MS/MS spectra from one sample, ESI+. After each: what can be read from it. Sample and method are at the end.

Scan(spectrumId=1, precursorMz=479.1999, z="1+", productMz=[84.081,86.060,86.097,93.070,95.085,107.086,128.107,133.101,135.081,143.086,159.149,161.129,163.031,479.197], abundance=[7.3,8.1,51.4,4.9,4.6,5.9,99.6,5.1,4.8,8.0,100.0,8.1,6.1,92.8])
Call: Small ions: 161.129 C7H17N2O2+, 159.149 C8H19N2O+, 143.086 C11H11+, 133.101 C10H13+, 128.107 C7H14NO+, 107.086 C8H11+, 86.097 C5H12N+, 86.060 C4H8NO+, 84.081 C5H10N+. Possible markers: 86.097 (leucine or isoleucine immonium). Ranked ion formulas (unconfirmed): C27H31N2O4S+ (score 0.38, explains 96%). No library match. Retention 508 s.

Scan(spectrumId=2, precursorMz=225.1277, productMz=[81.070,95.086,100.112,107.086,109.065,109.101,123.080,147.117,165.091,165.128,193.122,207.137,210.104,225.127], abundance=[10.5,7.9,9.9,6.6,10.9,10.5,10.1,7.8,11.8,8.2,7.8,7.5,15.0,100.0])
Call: Small ions: 147.117 C11H15+, 107.086 C8H11+, 100.112 C6H14N+, 81.070 C6H9+. No confident formula. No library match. Retention 513 s.

Scan(spectrumId=3, precursorMz=260.1496, z="1+", productMz=[91.054,95.086,105.070,111.117,113.060,117.070,118.073,139.112,147.117,165.127,193.122,219.047,225.149,229.144], abundance=[3.7,15.2,3.1,63.0,95.4,6.0,8.0,100.0,6.1,6.8,11.2,5.3,3.8,5.0], label=["","C7H11+","","C8H15+","C6H9O2+","C9H9+","","C9H15O+","C11H15+","C11H17O+ loss of CH5NO4","","","",""])
Call: Best ion formula, uncertain: C12H22NO5+. Estimated probability 0.81. Retention 515 s.

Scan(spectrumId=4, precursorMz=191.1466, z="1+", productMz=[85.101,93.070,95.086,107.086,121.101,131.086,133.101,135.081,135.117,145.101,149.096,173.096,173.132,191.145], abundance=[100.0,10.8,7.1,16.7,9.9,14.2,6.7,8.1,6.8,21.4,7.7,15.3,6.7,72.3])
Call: Small ions: 85.101 C6H13+. Ranked ion formulas (unconfirmed): C10H23OS+ (score 0.14, explains 39%). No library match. Retention 516 s.

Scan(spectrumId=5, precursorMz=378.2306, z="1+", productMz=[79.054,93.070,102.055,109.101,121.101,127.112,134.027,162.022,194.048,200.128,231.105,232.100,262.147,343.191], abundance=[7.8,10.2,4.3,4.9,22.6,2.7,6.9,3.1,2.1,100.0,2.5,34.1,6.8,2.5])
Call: Ranked ion formulas (unconfirmed): C18H36NO5S+ (score 0.75, explains 89%). Assuming C18H36NO5S+: fragments: 262.147 C12H24NO3S+, 232.100 C10H18NO3S+, 200.128 C10H18NO3+, 134.027 C4H8NO2S+, 121.101 C9H13+, 109.101 C8H13+, 102.055 C4H8NO2+, 93.070 C7H9+, 79.054 C6H7+. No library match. Retention 521 s.

Scan(spectrumId=6, precursorMz=317.1748, z="1+", productMz=[93.070,105.070,107.086,109.065,119.085,123.080,133.101,145.101,159.117,171.117,257.153,299.164,299.200,317.175], abundance=[16.5,16.6,19.2,15.1,17.4,17.9,20.0,16.3,15.4,15.3,19.2,24.3,15.3,100.0], label=["C7H9+","C8H9+","C8H11+","C7H9O+","C9H11+","C8H11O+","C10H13+","C11H13+","C12H15+","C13H15+","C17H21O2+ loss of C2H4O2","C19H23O3+ loss of H2O","","C19H25O4+ (precursor)"])
Call: Ion formula C19H25O4+; adduct and structure open. This scan alone may not settle the call. Estimated probability 0.96. Retention 527 s.

Scan(spectrumId=7, precursorMz=429.4206, z="1+", productMz=[81.070,93.070,95.086,107.086,109.101,123.117,135.117,137.132,138.128,140.143,149.132,208.206,276.269,429.420], abundance=[24.1,7.8,23.8,8.6,19.6,9.9,12.1,29.7,15.6,15.2,18.8,37.6,100.0,64.9], label=["C6H9+","C7H9+","C7H11+","C8H11+","C8H13+","C9H15+","C10H15+","C10H17+","C9H16N+","C9H18N+","C11H17+","C14H26N+","C19H34N+","C29H53N2+ (precursor)"])
Call: [M+H]+ of C29H52N2; a weak lead is CC(C)=CCNCCCCN(CC=C(C)C)CC1C(C)=CCC2C(C)(C)CCCC12C or something close to it. Estimated probability 0.51. Retention 531 s.
Chance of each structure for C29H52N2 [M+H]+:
  CC(C)=CCNCCCCN(CC=C(C)C)CC1C(C)=CCC2C(C)(C)CCCC12C: 0.19
  CC(C)=CCCC(C)=CCCC(C)=CCNCCCCNCC=C(C)CCC=C(C)C (in silico): 0.10
  other: 0.71

Scan(spectrumId=8, precursorMz=290.2691, productMz=[105.070,107.086,120.081,121.101,145.101,163.112,191.106,209.117,223.133,241.143,242.248,272.171,273.148,290.269], abundance=[6.9,6.7,8.9,6.9,7.3,9.8,11.1,8.5,9.0,11.2,31.7,7.7,9.2,100.0], label=["C8H9+","C8H11+","","C9H13+","","","","","","","C15H32NO+ loss of CH4O2","","","C16H36NO3+ (precursor)"])
Call: Best ion formula, uncertain: C16H36NO3+. Estimated probability 0.59. Retention 534 s.

Scan(spectrumId=9, precursorMz=313.2010, z="1+", productMz=[81.070,111.044,137.023,137.060,138.027,161.096,203.179,221.117,222.121,231.174,249.185,264.131,277.180,295.191], abundance=[9.6,16.9,12.7,100.0,9.4,8.3,11.1,12.8,41.9,16.4,16.2,78.8,76.2,35.0], label=["C6H9+","C6H7O2+","C7H5O3+","C8H9O2+","","C11H13O+","C15H23+","","","C16H23O+ loss of CH6O4","C16H25O2+ loss of CH2O2 + H2O","","C17H25O3+ loss of 2 H2O","C17H27O4+ loss of H2O"])
Call: Likely formula C17H28O5 ([M+H]+, ion C17H29O5+). Estimated probability 0.74. Retention 536 s.
Chance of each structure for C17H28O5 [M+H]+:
  11-(2-hydroxy-3,4-dimethyl-5-oxofuran-2-yl)undecanoic acid, CC1=C(C)C(O)(CCCCCCCCCCC(=O)O)OC1=O: 0.10
  other: 0.90

Scan(spectrumId=10, precursorMz=384.2746, z="1+", productMz=[91.054,95.086,97.065,107.086,117.070,119.085,131.085,143.085,145.101,155.107,157.101,159.117,183.117,335.186], abundance=[23.1,26.7,24.5,20.9,31.0,23.1,31.7,23.0,23.2,100.0,21.4,21.1,21.9,24.7], label=["C7H7+","C7H11+","C6H9O+","C8H11+","C9H9+","C9H11+","C10H11+","C11H11+","C11H13+","C9H15O2+","C12H13+","C12H15+","C14H15+",""])
Call: Best ion formula, uncertain: C21H38NO5+. Estimated probability 0.80. Retention 538 s.

Scan(spectrumId=11, precursorMz=351.1804, z="1+", productMz=[95.086,107.086,109.101,161.096,189.091,191.107,205.122,233.117,261.112,287.200,293.139,305.211,319.154,333.206], abundance=[36.4,35.0,34.3,64.6,59.3,32.8,57.9,89.2,41.7,56.8,47.8,30.6,49.4,100.0], label=["C7H11+","C8H11+","C8H13+","C11H13O+","C12H13O2+","C12H15O2+","C13H17O2+","C14H17O3+","C15H17O4+ loss of C4H10O2","","C16H21O5+ loss of C3H6O","","C18H23O5+ loss of CH4O",""])
Call: Best ion formula, uncertain: C19H27O6+. Estimated probability 0.78. Retention 542 s.

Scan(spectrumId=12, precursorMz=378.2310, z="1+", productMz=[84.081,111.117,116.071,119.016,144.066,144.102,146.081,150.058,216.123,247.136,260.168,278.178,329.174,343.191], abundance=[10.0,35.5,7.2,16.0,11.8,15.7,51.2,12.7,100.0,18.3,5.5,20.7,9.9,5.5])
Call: Ranked ion formulas (unconfirmed): C18H36NO5S+ (score 0.80, explains 86%). Assuming C18H36NO5S+: assigned ions: 278.178 C13H28NO3S+, 260.168 C13H26NO2S+, 247.136 C12H23O3S+, 216.123 C10H18NO4+, 150.058 C5H12NO2S+, 146.081 C6H12NO3+, 144.102 C7H14NO2+, 144.066 C6H10NO3+, 119.016 C4H7O2S+, 116.071 C5H10NO2+, 111.117 C8H15+, 84.081 C5H10N+. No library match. Retention 569 s.

Scan(spectrumId=13, precursorMz=412.2850, z="1+", productMz=[81.070,93.070,95.085,105.070,107.086,109.065,109.101,112.076,119.085,121.101,133.101,135.080,155.107,363.180], abundance=[74.3,83.6,83.7,69.0,97.6,75.6,100.0,84.8,85.3,86.1,78.3,71.5,84.9,82.0], label=["C6H9+","C7H9+","C7H11+","C8H9+","C8H11+","C7H9O+","C8H13+","C6H10NO+","C9H11+","C9H13+","C10H13+","C9H11O+","C9H15O2+",""])
Call: Best ion formula, uncertain: C26H38NO3+. This scan alone may not settle the call. Estimated probability 0.85. Retention 573 s.

Scan(spectrumId=14, precursorMz=336.2536, z="1+", productMz=[81.070,93.070,95.085,107.086,109.101,119.085,121.101,145.101,287.128,301.180,305.138,318.243,319.154,319.190], abundance=[20.0,21.4,21.3,21.9,19.9,22.2,19.3,19.3,100.0,29.0,40.3,38.8,49.0,35.2], label=["C6H9+","C7H9+","C7H11+","C8H11+","C8H13+","C9H11+","C9H13+","C11H13+","","","","C20H32NO2+ loss of H2O","",""])
Call: Ion formula C20H34NO3+; adduct and structure open. Estimated probability 0.98. Retention 580 s.

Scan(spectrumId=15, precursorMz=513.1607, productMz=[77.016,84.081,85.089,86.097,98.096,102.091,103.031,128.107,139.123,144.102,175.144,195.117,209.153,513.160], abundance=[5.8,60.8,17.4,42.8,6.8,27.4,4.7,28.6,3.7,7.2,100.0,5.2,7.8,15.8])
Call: Small ions: 144.102 C7H14NO2+, 128.107 C7H14NO+, 102.091 C5H12NO+, 98.096 C6H12N+, 86.097 C5H12N+, 84.081 C5H10N+. Possible markers: 86.097 (leucine or isoleucine immonium), 84.081 (lysine or pipecolate immonium). No confident formula. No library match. Retention 583 s.

Scan(spectrumId=16, precursorMz=341.1962, z="1+", productMz=[81.070,93.070,95.085,107.086,109.101,119.085,121.101,133.101,145.101,179.107,207.101,235.096,253.107,267.120], abundance=[27.2,29.2,27.5,36.1,27.2,27.9,25.9,34.6,28.0,30.8,100.0,69.5,78.0,35.5], label=["C6H9+","C7H9+","C7H11+","C8H11+","C8H13+","C9H11+","C9H13+","C10H13+","C11H13+","C11H15O2+","C12H15O3+","","C13H17O5+ loss of C5H12O",""])
Call: Likely formula C18H28O6 ([M+H]+, ion C18H29O6+). Estimated probability 0.81. Retention 598 s.

Scan(spectrumId=17, precursorMz=342.2276, z="1+", productMz=[81.070,95.086,107.086,109.101,121.101,191.107,209.117,237.112,261.149,269.138,275.164,279.195,293.175,325.202], abundance=[10.5,11.2,9.8,9.9,9.2,18.3,68.2,100.0,10.2,40.8,21.2,17.2,38.1,39.0], label=["C6H9+","C7H11+","C8H11+","C8H13+","C9H13+","","C12H17O3+","","C16H21O3+ loss of C2H11NO2","C14H21O5+ loss of C4H11N","C17H23O3+ loss of CH9NO2","C17H27O3+ loss of CH5NO2","C17H25O4+ loss of CH7NO","C18H29O5+ loss of NH3"])
Call: Likely formula C18H28O5 ([M+NH4]+, ion C18H32NO5+). Estimated probability 0.87. Retention 608 s.

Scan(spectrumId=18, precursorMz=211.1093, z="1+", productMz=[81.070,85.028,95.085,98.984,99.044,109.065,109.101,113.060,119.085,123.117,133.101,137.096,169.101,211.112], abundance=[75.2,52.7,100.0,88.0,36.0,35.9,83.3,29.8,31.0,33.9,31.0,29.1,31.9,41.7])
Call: Best ion formula, uncertain: C8H20O4P+. This scan alone may not settle the call. Retention 617 s.

Scan(spectrumId=19, precursorMz=513.2966, z="1+", productMz=[79.054,86.097,95.049,105.070,107.086,135.080,220.134,220.169,238.180,248.128,248.165,266.175,414.227,513.294], abundance=[49.7,100.0,6.2,4.7,14.0,34.1,26.0,51.1,15.1,6.6,52.0,38.8,8.4,11.3], label=["C6H7+","C5H12N+","C6H7O+","C8H9+","C8H11+","C9H11O+","C13H18NO2+","C14H22NO+","C14H24NO2+","C14H18NO3+","C15H22NO2+","C15H24NO3+","C24H32NO5+ loss of C5H9NO","C29H41N2O6+ (precursor)"])
Call: Best ion formula, uncertain: C29H41N2O6+. Estimated probability 0.59. Retention 618 s.
Chance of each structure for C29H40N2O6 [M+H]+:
  CC=CCC(O)CC=CNC(=O)C(NC(=O)C=CC#CC(C)=CCC1CC=C(OC)C(=O)O1)C(C)(C)C: 0.08
  CC=CCC(O)CC=CNC(=O)C(NC(=O)C#CC=CC(C)=CCC1CC=C(OC)C(=O)O1)C(C)(C)C: 0.07
  CC#CCC(O)CC=CNC(=O)C(NC(=O)C=CC=CC(C)=CCC1CC=C(OC)C(=O)O1)C(C)(C)C: 0.05
  CC=CCC(O)CC=CNC(=O)C(NC(=O)C=CC#CC=CC(C)C1CC=C(OC)C(=O)O1)C(C)(C)C: 0.04
  other: 0.76

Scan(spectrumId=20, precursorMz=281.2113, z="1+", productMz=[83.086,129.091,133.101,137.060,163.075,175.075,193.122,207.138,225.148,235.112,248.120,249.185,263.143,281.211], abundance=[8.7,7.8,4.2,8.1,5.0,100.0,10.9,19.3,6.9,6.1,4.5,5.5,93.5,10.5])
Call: Best ion formula, uncertain: C17H29O3+. Much of the strong signal is not assigned to this ion. Retention 619 s.

Scan(spectrumId=21, precursorMz=391.2482, z="1+", productMz=[81.070,95.086,107.086,109.065,109.101,119.085,121.101,123.080,133.101,149.023,151.075,183.102,359.222,391.248], abundance=[34.9,33.9,24.9,33.9,24.2,21.8,23.4,69.5,19.6,100.0,22.8,39.3,99.4,21.3], label=["C6H9+","C7H11+","C8H11+","C7H9O+","C8H13+","C9H11+","C9H13+","C8H11O+","C10H13+","C8H5O3+","C9H11O2+","C10H15O3+","C22H31O4+ loss of CH4O","C23H35O5+ (precursor)"])
Call: Likely formula C23H34O5 ([M+H]+, ion C23H35O5+). Estimated probability 0.84. Retention 626 s.

Scan(spectrumId=22, precursorMz=362.2534, z="1+", productMz=[81.070,95.085,105.033,109.101,111.044,115.075,129.055,130.086,161.081,163.075,164.079,165.081,298.189,330.212], abundance=[38.9,46.8,64.6,37.0,60.5,43.7,35.6,52.5,45.5,100.0,94.2,61.0,37.5,33.9], label=["C6H9+","C7H11+","C7H5O+","C8H13+","C6H7O2+","C6H11O2+","C6H9O3+","","C7H13O4+","C10H11O2+","","","",""])
Call: Best ion formula, uncertain: C18H36NO6+. Class: Fatty Acyls. This scan alone may not settle the call. Estimated probability 0.87. Retention 628 s.

Scan(spectrumId=23, precursorMz=309.2062, z="1+", productMz=[85.029,133.101,137.060,147.117,175.112,179.107,193.122,203.106,209.117,221.117,249.185,253.143,277.180,295.191], abundance=[29.0,37.6,54.3,23.8,21.8,28.9,84.2,24.9,33.4,79.5,24.6,32.4,100.0,32.9], label=["C4H5O2+","C10H13+","C8H9O2+","C11H15+","C12H15O+","C11H15O2+","C12H17O2+","","C12H17O3+","C13H17O3+ loss of C5H12O","C16H25O2+ loss of C2H4O2","C14H21O4+ loss of C4H8","C17H25O3+ loss of CH4O","C17H27O4+ loss of CH2"])
Call: Likely formula C18H28O4 ([M+H]+, ion C18H29O4+). Estimated probability 0.71. Retention 636 s.

Scan(spectrumId=24, precursorMz=525.3788, z="1+", productMz=[107.086,109.101,125.096,127.112,149.096,155.107,165.127,175.148,193.159,211.169,221.154,471.347,489.358,507.362], abundance=[66.6,50.9,46.3,87.7,62.9,76.7,68.2,49.4,100.0,80.9,68.8,79.7,60.4,48.9], label=["C8H11+","C8H13+","C8H13O+","C8H15O+","C10H13O+","C9H15O2+","C11H17O+","C13H19+","C13H21O+","C13H23O2+","C14H21O2+","C30H47O4+ loss of 3 H2O","C30H49O5+ loss of 2 H2O",""])
Call: Likely formula C30H52O7 ([M+H]+, ion C30H53O7+). Class: Prenol lipids. Estimated probability 0.85. Retention 643 s.

Scan(spectrumId=25, precursorMz=466.4257, z="1+", productMz=[95.085,102.091,123.080,141.091,177.091,197.153,309.279,326.305,366.337,375.130,417.176,431.193,449.204,466.426], abundance=[17.1,17.9,26.2,74.4,8.7,85.2,46.7,10.3,76.5,9.7,8.2,12.1,100.0,99.2], label=["C7H11+","C5H12NO+","C8H11O+","C8H13O2+","C11H13O2+","C12H21O2+","C20H37O2+","C20H40NO2+","C23H44NO2+","","","","","C29H56NO3+ (precursor)"])
Call: Likely formula C29H55NO3 ([M+H]+, ion C29H56NO3+). This scan alone may not settle the call. Estimated probability 0.87. Retention 646 s.
Chance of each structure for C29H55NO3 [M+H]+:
  CCCCCCCCC=CCCCCCCCC(=O)OCCN1C(C)(C)CC(O)CC1(C)C (in silico): 0.14
  other: 0.86

Scan(spectrumId=26, precursorMz=458.3120, z="1+", productMz=[81.070,83.086,87.044,90.055,93.070,95.086,107.086,109.101,115.039,121.101,135.117,165.127,237.221,326.269], abundance=[11.9,7.6,10.2,100.0,7.6,10.2,8.3,13.3,24.2,11.7,10.2,7.4,8.3,49.9], label=["C6H9+","C6H11+","C4H7O2+","C3H8NO2+","C7H9+","C7H11+","C8H11+","C8H13+","C5H7O3+","C9H13+","C10H15+","C11H17O+","C16H29O+","C19H36NO3+"])
Call: Likely formula C24H43NO7 ([M+H]+, ion C24H44NO7+). Estimated probability 0.87. Retention 662 s.

Scan(spectrumId=27, precursorMz=606.4573, z="1+", productMz=[81.070,87.044,89.060,93.070,95.049,95.086,105.070,107.085,109.101,113.060,121.101,133.086,133.101,307.263], abundance=[17.5,14.9,15.1,6.7,5.8,22.7,7.9,7.2,11.5,7.0,8.7,11.0,7.3,100.0], label=["C6H9+","C4H7O2+","","C7H9+","C6H7O+","C7H11+","C8H9+","C8H11+","C8H13+","C6H9O2+","C9H13+","","C10H13+","C20H35O2+"])
Call: Likely formula C32H60O9 ([M+NH4]+, ion C32H64NO9+). Estimated probability 0.85. Retention 672 s.
Chance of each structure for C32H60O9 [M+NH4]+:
  CCCCCC=CCC=CCCCCCCCC(=O)OCCOCCOCCOCCOCCOCCOCCO (in silico): 0.18
  other: 0.82

Scan(spectrumId=28, precursorMz=388.2544, z="1+", productMz=[81.070,87.044,89.060,95.086,107.086,109.101,121.101,123.080,131.071,133.086,147.117,177.112,283.176,371.228], abundance=[8.4,7.7,100.0,9.5,3.9,7.1,4.9,4.4,3.5,76.1,3.3,19.9,4.6,32.6], label=["C6H9+","C4H7O2+","C4H9O2+ (*CCOCCO)","C7H11+","","C8H13+","C9H13+","C8H11O+","","C6H13O3+ (*CCOCCOCCO)","","C8H17O4+ (*CCOCCOCCOCCO)","C12H27O7+ (*OCCOCCOCCOCCOCCOCCO)","C16H35O9+ loss of NH3"])
Call: [M+NH4]+ of C16H34O9, probably Octaethylene glycol, OCCOCCOCCOCCOCCOCCOCCOCCO. Class: Organooxygen compounds. Estimated probability 0.89. Retention 678 s.
Chance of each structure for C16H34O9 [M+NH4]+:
  Octaethylene glycol, OCCOCCOCCOCCOCCOCCOCCOCCO: 0.89
  other: 0.11

Scan(spectrumId=29, precursorMz=409.3103, z="1+", productMz=[81.070,83.086,93.070,95.086,105.070,107.086,109.101,121.101,123.117,133.101,283.169,377.275,391.302,409.311], abundance=[12.4,6.9,4.5,11.7,5.2,7.0,9.6,4.6,4.6,6.1,21.2,5.6,11.5,100.0], label=["C6H9+","C6H11+","C7H9+","C7H11+","C8H9+","C8H11+","C8H13+","C9H13+","C9H15+","C10H13+","C19H23O2+","","","C28H41O2+ (precursor)"])
Call: Ion formula C28H41O2+; adduct and structure open. This scan alone may not settle the call. Estimated probability 0.96. Retention 686 s.

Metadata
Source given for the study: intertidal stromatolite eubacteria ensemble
Acquired on: Q Exactive
Method: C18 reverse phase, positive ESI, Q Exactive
Material: pool water (dissolved organic matter)
Site: S9
Extract: methanol (100%)
Setting: marine water
Dataset: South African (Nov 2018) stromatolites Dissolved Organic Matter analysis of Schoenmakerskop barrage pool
